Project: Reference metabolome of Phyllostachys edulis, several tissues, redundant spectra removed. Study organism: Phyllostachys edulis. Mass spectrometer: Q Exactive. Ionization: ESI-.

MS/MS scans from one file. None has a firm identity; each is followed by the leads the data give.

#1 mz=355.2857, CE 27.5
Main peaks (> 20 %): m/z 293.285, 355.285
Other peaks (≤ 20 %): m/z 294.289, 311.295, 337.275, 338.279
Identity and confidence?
Tentatively Japanic acid, O=C(O)CCCCCCCCCCCCCCCCCCCC(=O)O or a related isomer (C21H40O4, [M-H]-). Likely class: Fatty Acyls.
Ranked candidates for C21H40O4 [M-H]-: Japanic acid, O=C(O)CCCCCCCCCCCCCCCCCCCC(=O)O, p=39%; other, p=61%
Peak assignments: 293.285: C20H37O- loss of CH2O3; 337.275: C21H37O3- loss of H2O; 355.285: C21H39O4- (precursor)

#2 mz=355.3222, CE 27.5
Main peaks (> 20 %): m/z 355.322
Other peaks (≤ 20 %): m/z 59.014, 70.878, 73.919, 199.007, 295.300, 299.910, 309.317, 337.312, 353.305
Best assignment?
The ion is C22H43O3-.

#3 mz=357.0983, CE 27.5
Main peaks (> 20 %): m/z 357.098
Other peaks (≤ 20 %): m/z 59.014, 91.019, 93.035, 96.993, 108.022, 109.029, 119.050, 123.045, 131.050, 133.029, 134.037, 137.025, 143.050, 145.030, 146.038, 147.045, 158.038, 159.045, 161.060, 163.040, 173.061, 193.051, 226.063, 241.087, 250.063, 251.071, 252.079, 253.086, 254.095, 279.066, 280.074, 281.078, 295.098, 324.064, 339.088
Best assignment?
Tentatively COc1cc(C2C(C(=O)O)C(c3ccc(O)cc3)C2C(=O)O)ccc1O or a related isomer (C19H18O7, [M-H]-).
Ranked candidates for C19H18O7 [M-H]-: COc1cc(C2C(C(=O)O)C(c3ccc(O)cc3)C2C(=O)O)ccc1O, p=28%; COc1cc(C2C(C(=O)O)C(C(=O)O)C2c2ccc(O)cc2)ccc1O, p=19%; other, p=53%
Peak assignments: 59.014: C2H3O2-; 93.035: C6H5O-; 96.993: C4HO3-; 108.022: C6H4O2-•; 109.029: C6H5O2-; 119.050: C8H7O-; 123.045: C7H7O2-; 131.050: C9H7O-; 133.029: C8H5O2-; 134.037: C8H6O2-•; 137.025: C7H5O3-; 143.050: C10H7O-; 145.030: C9H5O2-; 146.038: C9H6O2-•; 147.045: C9H7O2-; 158.038: C10H6O2-•; 159.045: C10H7O2-; 161.060: C10H9O2-; 163.040: C9H7O3-; 173.061: C11H9O2-; 193.051: C10H9O4-; 226.063: C14H10O3-•; 241.087: C15H13O3-; 250.063: C16H10O3-•; 251.071: C16H11O3-; 252.079: C16H12O3-•; 254.095: C16H14O3-•; 279.066: C17H11O4- loss of C2H6O3; 280.074: C17H12O4-•; 295.098: C18H15O4- loss of CH2O3; 324.064: C18H12O6-•; 339.088: C19H15O6- loss of H2O; 357.098: C19H17O7- (precursor)

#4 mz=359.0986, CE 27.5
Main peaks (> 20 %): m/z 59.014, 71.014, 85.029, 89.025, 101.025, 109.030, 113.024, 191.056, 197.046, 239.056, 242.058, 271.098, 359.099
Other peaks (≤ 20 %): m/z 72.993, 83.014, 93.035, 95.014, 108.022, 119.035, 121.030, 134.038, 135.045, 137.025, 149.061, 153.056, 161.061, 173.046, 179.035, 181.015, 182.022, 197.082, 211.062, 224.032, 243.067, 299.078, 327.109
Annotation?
Tentatively COc1cc(C(=O)OCC2OC(O)C(O)C(O)C2O)cc(OC)c1O or a related isomer (C15H20O10, [M-H]-).
Ranked candidates for C15H20O10 [M-H]-: COc1cc(C(=O)OCC2OC(O)C(O)C(O)C2O)cc(OC)c1O, p=61%; other, p=39%
Peak assignments: 59.014: C2H3O2-; 71.014: C3H3O2-; 72.993: C2HO3-; 83.014: C4H3O2-; 85.029: C4H5O2-; 89.025: C3H5O3-; 93.035: C6H5O-; 95.014: C5H3O2-; 101.025: C4H5O3-; 109.030: C6H5O2-; 113.024: C5H5O3-; 119.035: C4H7O4-; 121.030: C7H5O2-; 135.045: C8H7O2-; 137.025: C7H5O3-; 149.061: C9H9O2-; 153.056: C8H9O3-; 161.061: C10H9O2-; 173.046: C7H9O5-; 179.035: C9H7O4-; 181.015: C8H5O5-; 191.056: C7H11O6-; 197.046: C9H9O5-; 197.082: C10H13O4-; 211.062: C10H11O5-; 239.056: C11H11O6-; 242.058: C14H10O4-•; 243.067: C14H11O4-; 299.078: C13H15O8- loss of C2H4O2; 359.099: C15H19O10- (precursor)

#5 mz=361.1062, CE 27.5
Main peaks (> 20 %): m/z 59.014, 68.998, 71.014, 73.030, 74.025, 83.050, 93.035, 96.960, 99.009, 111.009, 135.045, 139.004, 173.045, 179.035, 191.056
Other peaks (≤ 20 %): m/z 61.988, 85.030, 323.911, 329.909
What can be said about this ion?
Fragments with one fitting formula: 111.009 C5H3O3-, 99.009 C4H3O3-, 93.035 C6H5O-, 85.030 C4H5O2-, 83.050 C5H7O-, 74.025 C2H4NO2-, 73.030 C3H5O2-, 71.014 C3H3O2-, 59.014 C2H3O2-. No formula scored well. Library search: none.

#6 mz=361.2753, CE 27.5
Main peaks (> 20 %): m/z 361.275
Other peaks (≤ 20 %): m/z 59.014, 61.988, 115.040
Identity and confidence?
Best ion formula, uncertain: C23H37O3-.
Peak assignments: 59.014: C2H3O2-; 115.040: C5H7O3-; 361.275: C23H37O3- (precursor)

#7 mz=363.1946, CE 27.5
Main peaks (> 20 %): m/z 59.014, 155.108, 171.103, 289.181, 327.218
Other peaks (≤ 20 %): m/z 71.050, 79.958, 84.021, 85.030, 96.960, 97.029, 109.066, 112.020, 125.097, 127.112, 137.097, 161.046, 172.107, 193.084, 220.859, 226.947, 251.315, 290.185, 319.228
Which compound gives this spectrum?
Tentatively the lipid FA 18:2;O3 (C18H32O5, [M+Cl]-).
Peak assignments: 59.014: C2H3O2-; 71.050: C4H7O-; 85.030: C4H5O2-; 97.029: C5H5O2-; 109.066: C7H9O-; 125.097: C8H13O-; 127.112: C8H15O-; 137.097: C9H13O-; 155.108: C9H15O2-; 161.046: C6H9O5-; 171.103: C9H15O3-; 327.218: C18H31O5- loss of HCl

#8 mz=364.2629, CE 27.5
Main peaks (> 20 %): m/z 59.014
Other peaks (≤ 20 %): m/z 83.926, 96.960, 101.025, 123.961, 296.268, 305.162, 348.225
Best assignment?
Fragments with one fitting formula: 59.014 C2H3O2-. Candidate ion formulas, none certain: C18H39NO4P-, score 0.11. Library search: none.
